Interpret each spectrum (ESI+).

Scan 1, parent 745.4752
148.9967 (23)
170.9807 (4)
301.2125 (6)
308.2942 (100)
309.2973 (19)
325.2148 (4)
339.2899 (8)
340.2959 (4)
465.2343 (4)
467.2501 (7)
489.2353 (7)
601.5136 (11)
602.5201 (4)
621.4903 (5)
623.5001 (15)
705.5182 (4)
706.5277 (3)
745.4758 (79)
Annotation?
Composition C41H71NaO8P+; not identified further. A better scan would help confirm this. tR 787 s.

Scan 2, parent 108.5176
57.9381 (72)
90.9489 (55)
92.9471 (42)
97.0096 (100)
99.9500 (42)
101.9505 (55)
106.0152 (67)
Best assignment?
Reads as inorganic or metal-containing ion. A better scan would help confirm this. tR 794 s.

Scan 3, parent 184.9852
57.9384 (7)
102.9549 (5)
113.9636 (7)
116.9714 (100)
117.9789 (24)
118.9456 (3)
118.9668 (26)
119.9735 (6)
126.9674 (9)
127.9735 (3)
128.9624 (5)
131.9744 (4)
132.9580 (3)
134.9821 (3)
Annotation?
Reads as inorganic or metal-containing ion. tR 794 s.

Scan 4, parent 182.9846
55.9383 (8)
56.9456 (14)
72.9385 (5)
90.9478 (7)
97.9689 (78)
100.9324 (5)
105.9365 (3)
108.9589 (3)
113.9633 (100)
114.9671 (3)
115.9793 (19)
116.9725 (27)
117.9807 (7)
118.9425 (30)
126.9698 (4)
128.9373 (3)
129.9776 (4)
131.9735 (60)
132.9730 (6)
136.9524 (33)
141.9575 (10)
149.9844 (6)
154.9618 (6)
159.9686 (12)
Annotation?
Reads as inorganic or metal-containing ion. tR 809 s.

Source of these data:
Source given for the study: food metagenome
Acquired on: maXis
Material: cherry, farmer's market
Method: dilution 5x
Study: GFOP - subsets - Qemistree
Accession: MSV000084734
